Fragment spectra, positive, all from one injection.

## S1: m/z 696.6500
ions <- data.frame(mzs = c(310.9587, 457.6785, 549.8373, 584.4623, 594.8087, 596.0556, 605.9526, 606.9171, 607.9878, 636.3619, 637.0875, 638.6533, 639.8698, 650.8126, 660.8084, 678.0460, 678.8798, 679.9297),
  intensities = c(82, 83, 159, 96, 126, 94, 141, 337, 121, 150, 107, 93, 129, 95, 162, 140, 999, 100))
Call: Ion formula probably C43H86NO5+. tR 73.5 min.

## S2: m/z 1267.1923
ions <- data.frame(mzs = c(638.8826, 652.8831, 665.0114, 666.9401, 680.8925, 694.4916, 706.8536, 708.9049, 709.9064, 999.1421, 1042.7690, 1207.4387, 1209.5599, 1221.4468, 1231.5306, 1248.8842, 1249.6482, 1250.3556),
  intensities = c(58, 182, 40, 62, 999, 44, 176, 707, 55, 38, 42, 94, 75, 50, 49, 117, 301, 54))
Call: Ion formula probably C86H156NO4+. Another ion of the same compound would help confirm this. Much of the strong signal is not assigned to this ion. tR 73.5 min.

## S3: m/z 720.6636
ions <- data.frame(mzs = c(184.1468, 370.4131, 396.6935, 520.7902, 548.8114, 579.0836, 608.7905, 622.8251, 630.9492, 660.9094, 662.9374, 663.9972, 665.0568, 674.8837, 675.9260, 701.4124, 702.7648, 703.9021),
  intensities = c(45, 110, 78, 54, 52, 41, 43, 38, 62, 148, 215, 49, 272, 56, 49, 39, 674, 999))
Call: Ion formula probably C49H86NO2+. A better scan would help confirm this. tR 73.6 min.

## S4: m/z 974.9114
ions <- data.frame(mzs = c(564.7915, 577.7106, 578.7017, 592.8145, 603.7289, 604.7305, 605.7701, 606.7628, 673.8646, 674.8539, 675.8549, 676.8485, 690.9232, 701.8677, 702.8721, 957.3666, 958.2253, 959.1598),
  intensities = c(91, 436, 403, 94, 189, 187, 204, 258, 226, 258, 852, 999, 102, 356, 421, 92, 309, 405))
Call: Ion formula probably C62H120NO6+. tR 73.6 min.

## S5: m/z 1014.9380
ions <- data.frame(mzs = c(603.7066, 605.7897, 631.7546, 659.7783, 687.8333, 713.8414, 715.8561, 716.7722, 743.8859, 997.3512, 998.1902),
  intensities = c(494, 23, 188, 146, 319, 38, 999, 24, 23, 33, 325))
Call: Ion formula probably C65H124NO6+. tR 73.7 min.

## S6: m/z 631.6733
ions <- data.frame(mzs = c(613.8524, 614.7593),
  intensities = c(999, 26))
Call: The ion is C44H87O+. A better scan would help confirm this. Much of the strong signal is not assigned to this ion. tR 73.8 min.

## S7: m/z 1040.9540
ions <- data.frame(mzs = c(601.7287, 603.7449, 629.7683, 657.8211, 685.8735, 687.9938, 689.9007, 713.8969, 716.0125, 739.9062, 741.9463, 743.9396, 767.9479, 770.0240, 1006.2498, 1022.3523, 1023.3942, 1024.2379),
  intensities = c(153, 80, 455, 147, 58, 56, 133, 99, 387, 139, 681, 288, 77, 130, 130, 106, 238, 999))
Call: The ion is C67H126NO6+. A better scan would help confirm this. Much of the strong signal is not assigned to this ion. tR 74.0 min.

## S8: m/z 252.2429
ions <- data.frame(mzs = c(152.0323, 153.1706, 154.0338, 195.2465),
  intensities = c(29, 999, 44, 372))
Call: The ion is C15H30N3+. A better scan would help confirm this. Much of the strong signal is not assigned to this ion. tR 74.0 min.

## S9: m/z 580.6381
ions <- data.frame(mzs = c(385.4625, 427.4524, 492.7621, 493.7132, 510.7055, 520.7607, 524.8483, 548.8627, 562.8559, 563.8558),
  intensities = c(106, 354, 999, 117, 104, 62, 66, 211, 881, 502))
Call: The ion is C39H82NO+. A better scan would help confirm this. tR 74.0 min.

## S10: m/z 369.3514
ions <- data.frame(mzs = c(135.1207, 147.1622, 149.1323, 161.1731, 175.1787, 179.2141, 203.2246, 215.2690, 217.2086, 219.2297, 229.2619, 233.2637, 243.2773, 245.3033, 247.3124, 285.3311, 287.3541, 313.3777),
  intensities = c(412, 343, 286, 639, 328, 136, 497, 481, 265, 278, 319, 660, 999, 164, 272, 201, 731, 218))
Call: The ion is C27H45+. A better scan would help confirm this. Much of the strong signal is not assigned to this ion. tR 74.1 min.

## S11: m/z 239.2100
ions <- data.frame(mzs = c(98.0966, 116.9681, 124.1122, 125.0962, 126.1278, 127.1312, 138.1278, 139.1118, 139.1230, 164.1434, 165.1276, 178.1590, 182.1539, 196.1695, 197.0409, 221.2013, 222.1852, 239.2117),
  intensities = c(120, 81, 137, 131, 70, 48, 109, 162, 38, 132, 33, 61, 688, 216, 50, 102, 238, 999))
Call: C14H27N2O+; most likely C14H26N2O as [M+H]+. No structure assigned. tR 74.2 min.
Assigned peaks: 98.0966: C6H12N+; 124.1122: C8H14N+; 125.0962: C8H13O+; 126.1278: C8H16N+; 138.1278: C9H16N+; 139.1118: C9H15O+; 139.1230: C8H15N2+; 164.1434: C11H18N+ (loss of C3H9NO); 165.1276: C11H17O+ (loss of C3H10N2); 178.1590: C12H20N+ (loss of C2H7NO); 182.1539: C11H20NO+ (loss of C3H7N); 196.1695: C12H22NO+ (loss of C2H5N); 221.2013: C14H25N2+ (loss of H2O); 222.1852: C14H24NO+ (loss of NH3); 239.2117: C14H27N2O+ (precursor)

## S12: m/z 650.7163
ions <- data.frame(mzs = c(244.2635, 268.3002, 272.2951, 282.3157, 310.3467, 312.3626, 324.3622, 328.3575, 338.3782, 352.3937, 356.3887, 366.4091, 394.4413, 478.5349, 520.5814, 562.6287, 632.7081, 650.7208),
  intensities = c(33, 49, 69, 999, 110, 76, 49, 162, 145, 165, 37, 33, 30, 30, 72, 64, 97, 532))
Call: C44H92NO+; most likely C44H91NO as [M+H]+. No structure assigned. tR 74.2 min.
Assigned peaks: 268.3002: C18H38N+; 272.2951: C17H38NO+; 282.3157: C19H40N+; 310.3467: C21H44N+; 312.3626: C21H46N+; 324.3622: C22H46N+; 328.3575: C21H46NO+; 338.3782: C23H48N+; 352.3937: C24H50N+; 520.5814: C36H74N+; 562.6287: C39H80N+ (loss of C5H12O); 632.7081: C44H90N+ (loss of H2O); 650.7208: C44H92NO+ (precursor)

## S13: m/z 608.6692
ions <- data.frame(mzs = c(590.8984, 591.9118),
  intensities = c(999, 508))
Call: Ion formula probably C41H86NO+. A better scan would help confirm this. tR 74.3 min.

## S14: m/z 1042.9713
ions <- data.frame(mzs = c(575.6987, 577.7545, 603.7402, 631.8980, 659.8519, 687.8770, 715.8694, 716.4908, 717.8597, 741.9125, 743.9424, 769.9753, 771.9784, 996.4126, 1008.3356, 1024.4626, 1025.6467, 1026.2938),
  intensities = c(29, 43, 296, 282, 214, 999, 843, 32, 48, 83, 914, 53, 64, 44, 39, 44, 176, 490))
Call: Ion formula probably C67H128NO6+. tR 74.3 min.

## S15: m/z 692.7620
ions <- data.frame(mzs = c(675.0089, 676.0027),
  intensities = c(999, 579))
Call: Likely inorganic or metal-containing ion. A better scan would help confirm this. tR 74.4 min.

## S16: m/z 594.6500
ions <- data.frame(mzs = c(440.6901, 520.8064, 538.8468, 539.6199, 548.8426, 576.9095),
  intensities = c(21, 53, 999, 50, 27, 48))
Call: Ion formula probably C40H84NO+. A better scan would help confirm this. tR 74.4 min.

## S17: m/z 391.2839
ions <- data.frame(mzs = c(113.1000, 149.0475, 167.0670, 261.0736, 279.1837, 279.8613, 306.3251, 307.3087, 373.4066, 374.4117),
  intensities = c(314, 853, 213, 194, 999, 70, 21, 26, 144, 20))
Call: Ion formula probably C24H39O4+. A better scan would help confirm this. Much of the strong signal is not assigned to this ion. tR 74.5 min.

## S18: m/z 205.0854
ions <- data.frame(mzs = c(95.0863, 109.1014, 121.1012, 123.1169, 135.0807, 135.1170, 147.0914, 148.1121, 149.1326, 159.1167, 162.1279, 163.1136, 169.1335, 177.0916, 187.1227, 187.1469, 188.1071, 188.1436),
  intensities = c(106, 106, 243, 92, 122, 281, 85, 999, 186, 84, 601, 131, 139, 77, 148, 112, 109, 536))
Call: Ion formula probably C12H13O3+. A better scan would help confirm this. tR 74.5 min.

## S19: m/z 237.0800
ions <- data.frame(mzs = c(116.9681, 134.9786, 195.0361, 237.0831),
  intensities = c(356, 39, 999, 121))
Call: Probably not a sample metabolite as such: calcium adduct ion, CaC8H21O3S+. tR 74.9 min.

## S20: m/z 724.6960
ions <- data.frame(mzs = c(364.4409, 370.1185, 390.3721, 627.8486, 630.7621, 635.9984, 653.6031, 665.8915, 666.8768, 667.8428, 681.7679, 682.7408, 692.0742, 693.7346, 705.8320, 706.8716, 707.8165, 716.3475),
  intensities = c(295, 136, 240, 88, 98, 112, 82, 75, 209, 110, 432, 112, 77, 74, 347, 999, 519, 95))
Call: Ion formula probably C49H90NO2+. tR 75.0 min.

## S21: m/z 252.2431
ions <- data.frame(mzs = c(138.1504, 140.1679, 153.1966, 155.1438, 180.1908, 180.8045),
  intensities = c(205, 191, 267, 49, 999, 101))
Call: The ion is C15H30N3+. A better scan would help confirm this. Much of the strong signal is not assigned to this ion. tR 75.0 min.

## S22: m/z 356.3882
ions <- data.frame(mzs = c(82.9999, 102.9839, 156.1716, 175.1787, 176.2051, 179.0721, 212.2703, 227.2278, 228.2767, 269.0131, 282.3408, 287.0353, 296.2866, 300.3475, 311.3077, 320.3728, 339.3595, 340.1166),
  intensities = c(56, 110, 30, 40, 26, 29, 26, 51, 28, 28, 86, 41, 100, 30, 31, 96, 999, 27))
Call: Ion formula probably C23H50NO+. tR 75.0 min.

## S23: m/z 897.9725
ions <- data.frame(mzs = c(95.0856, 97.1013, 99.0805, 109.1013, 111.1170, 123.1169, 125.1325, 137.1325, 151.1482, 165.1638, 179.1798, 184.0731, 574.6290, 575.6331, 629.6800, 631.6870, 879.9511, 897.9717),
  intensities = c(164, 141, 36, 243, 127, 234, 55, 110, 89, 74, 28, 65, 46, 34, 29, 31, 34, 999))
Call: Fragments with one fitting formula: 165.1638 C12H21+, 151.1482 C11H19+, 137.1325 C10H17+, 125.1325 C9H17+, 123.1169 C9H15+, 111.1170 C8H15+, 109.1013 C8H13+, 97.1013 C7H13+, 95.0856 C7H11+. Formula: undetermined. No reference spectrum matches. tR 75.2 min.

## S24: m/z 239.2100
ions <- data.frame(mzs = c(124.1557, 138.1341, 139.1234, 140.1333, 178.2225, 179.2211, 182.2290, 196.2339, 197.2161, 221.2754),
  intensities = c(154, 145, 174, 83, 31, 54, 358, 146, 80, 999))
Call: The ion is C14H27N2O+. A better scan would help confirm this. Much of the strong signal is not assigned to this ion. tR 75.2 min.

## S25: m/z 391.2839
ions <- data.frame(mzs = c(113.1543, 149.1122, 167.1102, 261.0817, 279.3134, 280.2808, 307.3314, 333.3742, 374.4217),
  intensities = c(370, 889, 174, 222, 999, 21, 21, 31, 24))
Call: Ion formula probably C24H39O4+. A better scan would help confirm this. Much of the strong signal is not assigned to this ion. tR 75.5 min.

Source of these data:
Source: Homo sapiens
Mass spectrometer: LTQ Orbitrap Velos
Run details: material: primary human airway epithelial cells; treatment: icMERS-CoV infection; method: lipidomics LC-MS/MS positive mode, HSS T3 column, LTQ Orbitrap Velos; time: 48 h
Dataset: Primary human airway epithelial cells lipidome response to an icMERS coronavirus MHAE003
